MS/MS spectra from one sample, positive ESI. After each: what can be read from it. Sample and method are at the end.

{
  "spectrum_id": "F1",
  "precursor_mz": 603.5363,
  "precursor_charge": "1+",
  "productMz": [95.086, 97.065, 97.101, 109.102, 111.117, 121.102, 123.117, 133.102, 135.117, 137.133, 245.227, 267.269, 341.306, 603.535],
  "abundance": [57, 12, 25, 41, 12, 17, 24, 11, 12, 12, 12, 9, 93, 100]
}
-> Tentative composition C39H71O4+. RT 1097 s.

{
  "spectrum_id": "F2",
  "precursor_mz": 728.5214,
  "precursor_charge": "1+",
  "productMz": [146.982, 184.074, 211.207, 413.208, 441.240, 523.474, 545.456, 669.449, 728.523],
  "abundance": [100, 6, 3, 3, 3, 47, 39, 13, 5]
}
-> Ion C38H76NNaO8P+, likely [M+Na]+ of C38H76NO8P; structure open. RT 1114 s.

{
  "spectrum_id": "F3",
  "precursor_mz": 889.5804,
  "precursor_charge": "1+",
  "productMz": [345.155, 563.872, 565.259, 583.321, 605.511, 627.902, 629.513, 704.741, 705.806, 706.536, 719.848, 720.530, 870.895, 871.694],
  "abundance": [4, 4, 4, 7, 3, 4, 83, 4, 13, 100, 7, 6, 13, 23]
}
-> A weak lead: PI 38:3, C47H85O13P, [M+H]+. A better scan would help confirm this. RT 1124 s.

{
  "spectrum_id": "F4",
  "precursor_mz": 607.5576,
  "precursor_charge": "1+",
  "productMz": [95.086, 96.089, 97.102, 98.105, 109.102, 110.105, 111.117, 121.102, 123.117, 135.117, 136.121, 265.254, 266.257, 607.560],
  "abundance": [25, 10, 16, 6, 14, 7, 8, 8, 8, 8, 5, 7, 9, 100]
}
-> Tentative composition C39H73O4+. RT 1138 s.

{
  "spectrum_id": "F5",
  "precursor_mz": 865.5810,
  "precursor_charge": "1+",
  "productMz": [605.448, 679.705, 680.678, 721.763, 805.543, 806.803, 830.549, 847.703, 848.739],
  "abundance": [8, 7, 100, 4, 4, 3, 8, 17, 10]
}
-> Tentative composition C45H86O13P+. Another ion of the same compound would help confirm this. Much of the strong signal is not assigned to this ion. RT 1138 s.

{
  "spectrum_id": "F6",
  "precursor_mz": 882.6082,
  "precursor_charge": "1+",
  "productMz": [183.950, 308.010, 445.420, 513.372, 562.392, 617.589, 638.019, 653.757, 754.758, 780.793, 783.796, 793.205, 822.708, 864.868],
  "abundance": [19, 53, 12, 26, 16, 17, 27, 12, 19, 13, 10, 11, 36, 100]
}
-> Tentative composition C45H89NO13P+. Another ion of the same compound would help confirm this. Much of the strong signal is not assigned to this ion. RT 1139 s.

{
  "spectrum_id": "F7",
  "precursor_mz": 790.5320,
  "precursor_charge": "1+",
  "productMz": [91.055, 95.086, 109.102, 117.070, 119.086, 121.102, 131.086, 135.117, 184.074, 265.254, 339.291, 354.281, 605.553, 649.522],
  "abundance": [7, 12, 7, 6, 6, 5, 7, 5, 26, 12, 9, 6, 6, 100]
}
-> Low-mass fragments fit 131.086 C10H11+, 119.086 C9H11+, 109.102 C8H13+, 95.086 C7H11+, 91.055 C7H7+. RT 1148 s.

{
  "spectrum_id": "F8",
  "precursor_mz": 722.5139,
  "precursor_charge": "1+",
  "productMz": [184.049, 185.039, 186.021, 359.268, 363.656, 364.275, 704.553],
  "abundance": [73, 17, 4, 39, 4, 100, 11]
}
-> Tentative composition C41H73NO7P+. A better scan would help confirm this. RT 1155 s.

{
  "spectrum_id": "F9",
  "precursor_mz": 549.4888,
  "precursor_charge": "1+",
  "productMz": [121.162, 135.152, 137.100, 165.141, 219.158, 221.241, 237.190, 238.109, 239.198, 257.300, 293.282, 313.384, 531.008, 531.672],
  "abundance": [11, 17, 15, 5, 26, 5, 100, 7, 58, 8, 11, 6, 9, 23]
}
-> The ion is C35H65O4+. A better scan would help confirm this. Much of the strong signal is not assigned to this ion. RT 1167 s.

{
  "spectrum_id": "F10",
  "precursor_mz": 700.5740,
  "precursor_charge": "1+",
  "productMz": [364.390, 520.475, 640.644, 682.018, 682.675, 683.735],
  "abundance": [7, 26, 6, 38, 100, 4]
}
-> Tentative composition C40H78NO8+. Much of the strong signal is not assigned to this ion. RT 1172 s.

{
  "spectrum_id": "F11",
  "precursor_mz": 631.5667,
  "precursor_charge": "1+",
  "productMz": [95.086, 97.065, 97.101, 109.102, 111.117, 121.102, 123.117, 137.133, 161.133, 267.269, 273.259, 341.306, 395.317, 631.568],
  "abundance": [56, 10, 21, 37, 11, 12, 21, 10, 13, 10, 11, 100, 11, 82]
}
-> Ion C41H75O4+, likely [M+H-H2O]+ of C41H76O5; structure open. Likely class: Glycerolipids. RT 1178 s.

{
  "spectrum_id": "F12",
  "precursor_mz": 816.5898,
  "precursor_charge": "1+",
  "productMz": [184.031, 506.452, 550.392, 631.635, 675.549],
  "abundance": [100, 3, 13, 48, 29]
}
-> Tentative composition C48H83NO7P+. A better scan would help confirm this. RT 1179 s.

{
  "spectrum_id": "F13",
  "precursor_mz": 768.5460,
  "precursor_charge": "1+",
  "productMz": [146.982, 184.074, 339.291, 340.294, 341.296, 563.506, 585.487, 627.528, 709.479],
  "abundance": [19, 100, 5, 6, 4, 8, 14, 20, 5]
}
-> Tentative composition C43H77NO8P+. What was isolated is the M+2 isotope of that ion. RT 1182 s.

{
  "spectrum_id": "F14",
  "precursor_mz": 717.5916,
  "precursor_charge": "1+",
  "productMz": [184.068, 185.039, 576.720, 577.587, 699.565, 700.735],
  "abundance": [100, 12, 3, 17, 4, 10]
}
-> Tentative composition C40H82N2O6P+. A better scan would help confirm this. RT 1185 s.

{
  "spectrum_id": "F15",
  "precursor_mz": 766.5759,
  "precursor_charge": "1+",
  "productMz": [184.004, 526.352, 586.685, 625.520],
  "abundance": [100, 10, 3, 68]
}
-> Tentative composition C44H81NO7P+. A better scan would help confirm this. RT 1200 s.

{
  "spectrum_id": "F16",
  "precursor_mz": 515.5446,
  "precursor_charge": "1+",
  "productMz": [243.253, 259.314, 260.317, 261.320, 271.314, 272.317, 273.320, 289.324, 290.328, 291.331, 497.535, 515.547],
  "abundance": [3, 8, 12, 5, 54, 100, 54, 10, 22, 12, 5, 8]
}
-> Reads as inorganic or metal-containing ion. A better scan would help confirm this. RT 1205 s.

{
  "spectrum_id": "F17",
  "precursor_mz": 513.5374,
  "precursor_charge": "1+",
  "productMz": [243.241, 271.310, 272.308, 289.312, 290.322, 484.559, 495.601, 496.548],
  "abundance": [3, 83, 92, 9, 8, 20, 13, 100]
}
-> Reads as inorganic or metal-containing ion. A better scan would help confirm this. RT 1209 s.

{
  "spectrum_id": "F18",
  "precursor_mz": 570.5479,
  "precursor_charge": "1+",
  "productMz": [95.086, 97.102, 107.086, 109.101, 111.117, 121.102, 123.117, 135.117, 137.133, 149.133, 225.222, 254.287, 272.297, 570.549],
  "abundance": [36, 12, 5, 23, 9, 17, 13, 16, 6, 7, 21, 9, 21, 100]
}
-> Tentative composition C35H72NO4+. A better scan would help confirm this. RT 1212 s.

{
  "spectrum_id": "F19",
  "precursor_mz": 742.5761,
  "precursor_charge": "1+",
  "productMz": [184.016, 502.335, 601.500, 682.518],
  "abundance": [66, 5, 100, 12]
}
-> Tentative composition C42H81NO7P+. RT 1227 s.

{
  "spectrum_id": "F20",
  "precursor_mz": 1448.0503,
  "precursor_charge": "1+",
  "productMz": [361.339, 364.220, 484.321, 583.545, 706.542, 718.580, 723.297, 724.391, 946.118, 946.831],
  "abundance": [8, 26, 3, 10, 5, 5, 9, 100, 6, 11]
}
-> Tentative composition C82H149N2O14P2+. Another ion of the same compound would help confirm this. Much of the strong signal is not assigned to this ion. RT 1234 s.

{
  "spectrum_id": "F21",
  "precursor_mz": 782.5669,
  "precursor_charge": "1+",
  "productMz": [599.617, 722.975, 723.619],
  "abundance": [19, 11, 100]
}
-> The ion is C42H82NNaO8P+. A better scan would help confirm this. Much of the strong signal is not assigned to this ion. RT 1251 s.

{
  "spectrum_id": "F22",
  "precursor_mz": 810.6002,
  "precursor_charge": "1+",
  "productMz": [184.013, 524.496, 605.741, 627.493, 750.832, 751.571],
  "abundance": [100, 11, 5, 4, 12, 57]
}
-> Tentative composition C46H85NO8P+. A better scan would help confirm this. RT 1260 s.

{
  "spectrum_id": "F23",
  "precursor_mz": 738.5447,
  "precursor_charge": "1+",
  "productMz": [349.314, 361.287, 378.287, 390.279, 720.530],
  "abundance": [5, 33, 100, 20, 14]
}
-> Tentative composition C42H77NO7P+. A better scan would help confirm this. RT 1267 s.

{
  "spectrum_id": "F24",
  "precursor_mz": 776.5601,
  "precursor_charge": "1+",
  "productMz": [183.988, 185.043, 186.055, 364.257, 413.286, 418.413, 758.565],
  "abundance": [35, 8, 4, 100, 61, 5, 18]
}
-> Tentative composition C45H79NO7P+. A better scan would help confirm this. Much of the strong signal is not assigned to this ion. RT 1271 s.

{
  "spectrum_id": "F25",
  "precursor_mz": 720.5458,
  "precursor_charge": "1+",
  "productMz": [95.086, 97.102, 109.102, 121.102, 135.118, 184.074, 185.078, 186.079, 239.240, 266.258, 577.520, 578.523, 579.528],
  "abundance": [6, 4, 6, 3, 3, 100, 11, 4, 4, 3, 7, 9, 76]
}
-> Tentative composition C39H77NO8P+. What was isolated is the M+2 isotope of that ion. RT 1272 s.

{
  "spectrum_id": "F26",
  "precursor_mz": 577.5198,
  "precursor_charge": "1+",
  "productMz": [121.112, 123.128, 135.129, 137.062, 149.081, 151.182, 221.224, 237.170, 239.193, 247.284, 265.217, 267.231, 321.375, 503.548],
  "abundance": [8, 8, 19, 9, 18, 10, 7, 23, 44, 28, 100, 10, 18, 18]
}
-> Tentative composition C37H69O4+. RT 1278 s.

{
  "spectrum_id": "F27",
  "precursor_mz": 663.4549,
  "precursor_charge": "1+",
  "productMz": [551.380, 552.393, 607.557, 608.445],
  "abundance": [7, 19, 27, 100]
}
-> The ion is C42H64O4P+. A better scan would help confirm this. Much of the strong signal is not assigned to this ion. RT 1292 s.

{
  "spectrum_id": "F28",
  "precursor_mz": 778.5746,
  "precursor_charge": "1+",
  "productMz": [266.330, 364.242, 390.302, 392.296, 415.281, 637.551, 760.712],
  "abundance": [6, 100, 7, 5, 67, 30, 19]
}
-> Tentative composition C45H81NO7P+. RT 1318 s.

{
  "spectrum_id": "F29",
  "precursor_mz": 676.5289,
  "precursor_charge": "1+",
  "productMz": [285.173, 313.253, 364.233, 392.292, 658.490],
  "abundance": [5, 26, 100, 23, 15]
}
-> Tentative composition C37H75NO7P+. A better scan would help confirm this. RT 1319 s.

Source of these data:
Species: Homo sapiens
Mass spectrometer: LTQ Orbitrap Velos
Study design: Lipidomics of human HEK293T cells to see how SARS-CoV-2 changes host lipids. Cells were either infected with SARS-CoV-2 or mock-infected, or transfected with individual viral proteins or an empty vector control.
Treatment: mock infection
Strain: HEK293T-ACE2
Time: 24 h
Material: cells
Title: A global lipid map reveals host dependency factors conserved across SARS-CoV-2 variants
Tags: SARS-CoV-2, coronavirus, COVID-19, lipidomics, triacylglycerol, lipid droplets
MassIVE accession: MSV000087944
